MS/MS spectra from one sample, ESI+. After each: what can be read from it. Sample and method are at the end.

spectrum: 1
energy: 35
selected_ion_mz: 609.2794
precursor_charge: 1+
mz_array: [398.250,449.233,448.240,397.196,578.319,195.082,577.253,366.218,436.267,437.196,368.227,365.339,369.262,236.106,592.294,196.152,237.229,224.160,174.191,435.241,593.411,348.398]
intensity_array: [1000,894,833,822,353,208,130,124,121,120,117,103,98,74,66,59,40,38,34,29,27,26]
label: [null,"C28H33O5+",null,null,null,"C14H11O+","C32H37N2O8+ (CH4O lost)",null,null,null,null,null,null,"C16H14NO+",null,null,null,null,null,null,null,null]
Annotation: Tentatively Reserpine, COC(=O)C1C2CC3c4[nH]c5cc(OC)ccc5c4CCN3CC2CC(OC(=O)c2cc(OC)c(OC)c(OC)c2)C1OC (C33H40N2O9, [M+H]+). A better scan would help confirm this. Confidence 0.52. RT 17.9 min.
Possible structures for C33H40N2O9 [M+H]+ (probability): Reserpine, COC(=O)C1C2CC3c4[nH]c5cc(OC)ccc5c4CCN3CC2CC(OC(=O)c2cc(OC)c(OC)c(OC)c2)C1OC 0.52 | Methoserpidine, COC(=O)C1C2CC3c4[nH]c5ccc(OC)cc5c4CCN3CC2CC(OC(=O)c2cc(OC)c(OC)c(OC)c2)C1OC 0.05 | other 0.43

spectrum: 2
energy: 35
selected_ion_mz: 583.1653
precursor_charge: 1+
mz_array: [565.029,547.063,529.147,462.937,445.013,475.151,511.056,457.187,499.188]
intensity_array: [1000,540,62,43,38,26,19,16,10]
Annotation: Ion formula probably C26H31O15+. This ion alone may not settle the call. Much of the strong signal is not assigned to this ion. RT 18.3 min.

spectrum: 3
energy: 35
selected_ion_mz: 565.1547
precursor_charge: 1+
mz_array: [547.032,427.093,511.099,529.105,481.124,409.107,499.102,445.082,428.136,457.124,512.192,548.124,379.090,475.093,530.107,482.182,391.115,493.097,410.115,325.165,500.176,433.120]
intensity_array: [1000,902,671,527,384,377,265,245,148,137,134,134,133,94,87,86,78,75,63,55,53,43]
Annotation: Ion formula probably C26H29O14+. A better scan would help confirm this. Much of the strong signal is not assigned to this ion. RT 18.3 min.

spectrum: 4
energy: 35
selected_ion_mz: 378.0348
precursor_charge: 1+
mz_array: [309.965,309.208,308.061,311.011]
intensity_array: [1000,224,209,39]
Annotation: Likely inorganic or metal-containing ion. A better scan would help confirm this. Confidence 0.78. RT 18.3 min.

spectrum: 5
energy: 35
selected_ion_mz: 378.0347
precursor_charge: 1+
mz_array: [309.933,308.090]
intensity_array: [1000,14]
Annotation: Likely inorganic or metal-containing ion. A better scan would help confirm this. Confidence 0.78. RT 18.4 min.

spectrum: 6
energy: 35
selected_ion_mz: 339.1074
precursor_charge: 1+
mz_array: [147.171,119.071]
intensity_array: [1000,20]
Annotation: Likely siloxane background ion. A better scan would help confirm this. Confidence 0.93. RT 18.4 min.

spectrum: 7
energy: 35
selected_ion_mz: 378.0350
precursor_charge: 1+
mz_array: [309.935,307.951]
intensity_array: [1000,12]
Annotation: Likely inorganic or metal-containing ion. A better scan would help confirm this. Confidence 0.78. RT 18.4 min.

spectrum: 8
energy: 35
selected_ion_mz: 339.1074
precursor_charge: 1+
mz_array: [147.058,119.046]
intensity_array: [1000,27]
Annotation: Likely siloxane background ion. A better scan would help confirm this. Confidence 0.93. RT 18.4 min.

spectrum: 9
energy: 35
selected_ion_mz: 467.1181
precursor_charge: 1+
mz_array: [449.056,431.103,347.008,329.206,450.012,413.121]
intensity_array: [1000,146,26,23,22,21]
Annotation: Ion formula probably C21H23O12+. This ion alone may not settle the call. Much of the strong signal is not assigned to this ion. RT 18.4 min.

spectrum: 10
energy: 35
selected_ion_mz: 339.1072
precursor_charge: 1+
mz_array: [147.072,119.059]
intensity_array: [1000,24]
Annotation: Likely siloxane background ion. A better scan would help confirm this. Confidence 0.93. RT 18.5 min.

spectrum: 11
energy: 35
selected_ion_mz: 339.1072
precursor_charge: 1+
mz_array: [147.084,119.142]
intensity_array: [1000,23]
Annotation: Likely siloxane background ion. A better scan would help confirm this. Confidence 0.93. RT 18.5 min.

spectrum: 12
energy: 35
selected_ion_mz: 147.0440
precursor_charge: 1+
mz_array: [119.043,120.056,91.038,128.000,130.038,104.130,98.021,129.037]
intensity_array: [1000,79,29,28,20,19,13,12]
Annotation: Ion formula probably C9H7O2+. Much of the strong signal is not assigned to this ion. RT 18.5 min.

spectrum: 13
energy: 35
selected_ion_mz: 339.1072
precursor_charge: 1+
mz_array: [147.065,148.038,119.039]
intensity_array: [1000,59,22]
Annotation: Likely siloxane background ion. A better scan would help confirm this. Confidence 0.93. RT 18.5 min.

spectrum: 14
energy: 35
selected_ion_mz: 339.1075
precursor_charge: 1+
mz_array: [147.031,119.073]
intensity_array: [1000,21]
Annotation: Likely siloxane background ion. A better scan would help confirm this. Confidence 0.93. RT 18.5 min.

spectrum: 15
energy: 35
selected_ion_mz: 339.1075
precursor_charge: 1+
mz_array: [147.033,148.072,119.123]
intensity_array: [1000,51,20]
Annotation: Likely siloxane background ion. A better scan would help confirm this. Confidence 0.93. RT 18.5 min.

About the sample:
Listed for the study as a whole: Jatropha curcas, blank sample
Acquired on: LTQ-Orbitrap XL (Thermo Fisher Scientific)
Run details: organism: Jatropha curcas; tissue: fruit; isolate: KDRI2022_SE15_JC0002; dev stage: stage 2
Data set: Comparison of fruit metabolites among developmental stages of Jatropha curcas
